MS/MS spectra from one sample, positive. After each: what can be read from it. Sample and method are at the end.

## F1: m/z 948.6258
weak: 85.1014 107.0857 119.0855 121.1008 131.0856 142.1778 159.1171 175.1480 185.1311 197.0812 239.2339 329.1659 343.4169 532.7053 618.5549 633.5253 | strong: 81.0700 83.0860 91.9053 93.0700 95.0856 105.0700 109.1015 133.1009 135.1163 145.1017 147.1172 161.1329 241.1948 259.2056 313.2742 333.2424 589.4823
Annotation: Small ions: 161.1329 C12H17+, 159.1171 C12H15+, 147.1172 C11H15+, 145.1017 C11H13+, 135.1163 C10H15+, 133.1009 C10H13+, 131.0856 C10H11+, 121.1008 C9H13+, 119.0855 C9H11+, 109.1015 C8H13+, 107.0857 C8H11+, 105.0700 C8H9+, 95.0856 C7H11+, 93.0700 C7H9+, 85.1014 C6H13+, 83.0860 C6H11+, 81.0700 C6H9+. No confident formula. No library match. tR 462 s.

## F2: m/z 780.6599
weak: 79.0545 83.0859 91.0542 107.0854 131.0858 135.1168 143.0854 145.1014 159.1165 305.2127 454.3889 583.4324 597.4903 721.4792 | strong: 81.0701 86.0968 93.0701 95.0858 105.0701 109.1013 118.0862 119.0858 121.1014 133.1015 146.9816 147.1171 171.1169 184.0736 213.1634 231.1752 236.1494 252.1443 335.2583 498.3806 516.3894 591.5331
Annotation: Small ions: 171.1169 C13H15+, 159.1165 C12H15+, 147.1171 C11H15+, 145.1014 C11H13+, 143.0854 C11H11+, 135.1168 C10H15+, 133.1015 C10H13+, 131.0858 C10H11+, 121.1014 C9H13+, 119.0858 C9H11+, 118.0862 C5H12NO2+, 109.1013 C8H13+, 107.0854 C8H11+, 105.0701 C8H9+, 95.0858 C7H11+, 93.0701 C7H9+, 91.0542 C7H7+, 86.0968 C5H12N+, 83.0859 C6H11+, 81.0701 C6H9+, 79.0545 C6H7+. No confident formula. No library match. tR 434 s.

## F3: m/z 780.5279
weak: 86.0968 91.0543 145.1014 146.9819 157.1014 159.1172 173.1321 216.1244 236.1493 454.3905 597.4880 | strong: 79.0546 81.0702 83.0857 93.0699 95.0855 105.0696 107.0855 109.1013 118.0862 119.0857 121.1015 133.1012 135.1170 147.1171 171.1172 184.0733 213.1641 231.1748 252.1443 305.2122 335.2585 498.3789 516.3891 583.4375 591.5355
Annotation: Small ions: 173.1321 C13H17+, 171.1172 C13H15+, 159.1172 C12H15+, 157.1014 C12H13+, 147.1171 C11H15+, 145.1014 C11H13+, 135.1170 C10H15+, 133.1012 C10H13+, 121.1015 C9H13+, 119.0857 C9H11+, 118.0862 C5H12NO2+, 109.1013 C8H13+, 107.0855 C8H11+, 105.0696 C8H9+, 95.0855 C7H11+, 93.0699 C7H9+, 91.0543 C7H7+, 86.0968 C5H12N+, 83.0857 C6H11+, 81.0702 C6H9+, 79.0546 C6H7+. No confident formula. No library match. tR 435 s.

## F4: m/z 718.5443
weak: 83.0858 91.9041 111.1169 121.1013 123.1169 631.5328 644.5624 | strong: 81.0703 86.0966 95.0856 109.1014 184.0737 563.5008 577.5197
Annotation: Small ions: 123.1169 C9H15+, 109.1014 C8H13+, 95.0856 C7H11+, 86.0966 C5H12N+, 83.0858 C6H11+, 81.0703 C6H9+. No confident formula. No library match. tR 433 s.

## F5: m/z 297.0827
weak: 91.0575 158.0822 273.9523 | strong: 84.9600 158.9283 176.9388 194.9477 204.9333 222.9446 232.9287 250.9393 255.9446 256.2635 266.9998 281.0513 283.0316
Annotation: Reads as iron adduct ion (FeC10H25O4S+). tR 387 s.

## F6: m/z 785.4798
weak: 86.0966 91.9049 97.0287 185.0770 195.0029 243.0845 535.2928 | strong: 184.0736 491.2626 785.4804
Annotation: Small ions: 97.0287 C5H5O2+, 86.0966 C5H12N+. No confident formula. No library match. tR 420 s.

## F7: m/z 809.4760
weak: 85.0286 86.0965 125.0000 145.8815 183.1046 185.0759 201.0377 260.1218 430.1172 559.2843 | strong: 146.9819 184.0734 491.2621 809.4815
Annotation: Small ions: 86.0965 C5H12N+, 85.0286 C4H5O2+. No confident formula. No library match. tR 421 s.

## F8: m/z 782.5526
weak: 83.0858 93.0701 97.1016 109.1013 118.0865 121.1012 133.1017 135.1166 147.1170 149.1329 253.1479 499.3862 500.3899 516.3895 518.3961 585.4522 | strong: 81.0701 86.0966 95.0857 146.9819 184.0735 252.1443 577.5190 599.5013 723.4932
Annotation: Small ions: 149.1329 C11H17+, 133.1017 C10H13+, 121.1012 C9H13+, 118.0865 C5H12NO2+, 109.1013 C8H13+, 95.0857 C7H11+, 93.0701 C7H9+, 86.0966 C5H12N+, 83.0858 C6H11+, 81.0701 C6H9+. No confident formula. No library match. tR 466 s.

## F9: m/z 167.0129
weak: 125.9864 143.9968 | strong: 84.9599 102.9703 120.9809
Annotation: Reads as inorganic or metal-containing ion. tR 447 s.

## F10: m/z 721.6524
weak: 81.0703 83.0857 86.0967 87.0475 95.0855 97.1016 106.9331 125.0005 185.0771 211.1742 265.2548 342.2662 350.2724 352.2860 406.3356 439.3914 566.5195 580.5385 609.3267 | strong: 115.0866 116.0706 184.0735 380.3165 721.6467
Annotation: Small ions: 116.0706 C5H10NO2+, 115.0866 C5H11N2O+, 97.1016 C7H13+, 95.0855 C7H11+, 86.0967 C5H12N+, 83.0857 C6H11+, 81.0703 C6H9+. No confident formula. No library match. tR 441 s.

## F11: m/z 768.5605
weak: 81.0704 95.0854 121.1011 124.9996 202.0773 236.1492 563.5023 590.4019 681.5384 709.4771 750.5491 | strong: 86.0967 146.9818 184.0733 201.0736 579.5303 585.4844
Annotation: Small ions: 95.0854 C7H11+, 86.0967 C5H12N+. No confident formula. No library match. tR 457 s.

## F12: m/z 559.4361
weak: 79.0544 [C6H7+] 83.0858 [C6H11+] 91.9069 95.0909 97.1014 [C7H13+] 123.1167 [C9H15+] 131.0858 [C10H11+] 145.1013 [C11H13+] 149.1331 [C11H17+] 157.1017 [C12H13+] 159.1171 [C12H15+] 163.1479 [C12H19+] 173.1323 [C13H17+] 175.1483 [C13H19+] 177.1651 187.1490 [C14H19+] 199.1494 201.1647 [C15H21+] 215.1806 [C16H23+] 233.1901 [C16H25O+] 309.2410 | strong: 81.0703 [C6H9+] 93.0702 [C7H9+] 95.0855 [C7H11+] 105.0699 [C8H9+] 107.0856 [C8H11+] 109.1013 [C8H13+] 119.0856 [C9H11+] 121.1014 [C9H13+] 133.1012 [C10H13+] 135.1167 [C10H15+] 147.1170 [C11H15+] 161.1326 [C12H17+] 467.3889 [C32H51O2+ (loss of C3H8O3)] 541.4289 559.4370 [C35H59O5+ precursor]
Annotation: The ion is C35H59O5+. tR 429 s.

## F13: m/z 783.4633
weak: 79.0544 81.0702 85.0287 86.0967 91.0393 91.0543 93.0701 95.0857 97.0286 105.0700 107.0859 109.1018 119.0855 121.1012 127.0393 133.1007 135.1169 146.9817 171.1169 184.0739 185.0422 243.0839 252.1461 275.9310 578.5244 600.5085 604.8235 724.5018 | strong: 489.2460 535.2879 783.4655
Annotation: Small ions: 135.1169 C10H15+, 133.1007 C10H13+, 121.1012 C9H13+, 119.0855 C9H11+, 105.0700 C8H9+, 97.0286 C5H5O2+, 95.0857 C7H11+, 93.0701 C7H9+, 91.0543 C7H7+, 91.0393 C3H7O3+, 86.0967 C5H12N+, 85.0287 C4H5O2+, 81.0702 C6H9+, 79.0544 C6H7+. No confident formula. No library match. tR 401 s.

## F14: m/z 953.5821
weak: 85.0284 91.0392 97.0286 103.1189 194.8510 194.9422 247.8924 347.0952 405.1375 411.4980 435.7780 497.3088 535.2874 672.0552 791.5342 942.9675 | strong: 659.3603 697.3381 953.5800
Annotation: Small ions: 97.0286 C5H5O2+, 91.0392 C3H7O3+, 85.0284 C4H5O2+. No confident formula. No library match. tR 461 s.

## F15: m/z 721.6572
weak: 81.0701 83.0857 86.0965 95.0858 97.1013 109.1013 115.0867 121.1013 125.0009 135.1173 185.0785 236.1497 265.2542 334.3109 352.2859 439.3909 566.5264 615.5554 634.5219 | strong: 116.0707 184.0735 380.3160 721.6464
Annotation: Small ions: 121.1013 C9H13+, 116.0707 C5H10NO2+, 115.0867 C5H11N2O+, 97.1013 C7H13+, 95.0858 C7H11+, 86.0965 C5H12N+, 83.0857 C6H11+, 81.0701 C6H9+. No confident formula. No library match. tR 465 s.

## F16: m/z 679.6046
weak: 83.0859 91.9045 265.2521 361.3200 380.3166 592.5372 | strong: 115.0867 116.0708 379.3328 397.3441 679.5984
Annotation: Small ions: 116.0708 C5H10NO2+, 115.0867 C5H11N2O+, 83.0859 C6H11+. No confident formula. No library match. tR 450 s.

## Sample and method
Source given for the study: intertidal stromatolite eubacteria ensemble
Acquired on: Q Exactive
Preparation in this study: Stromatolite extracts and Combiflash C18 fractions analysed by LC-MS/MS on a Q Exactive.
This injection: flag: 1; setting: intertidal pool; material: stromatolite
Dataset: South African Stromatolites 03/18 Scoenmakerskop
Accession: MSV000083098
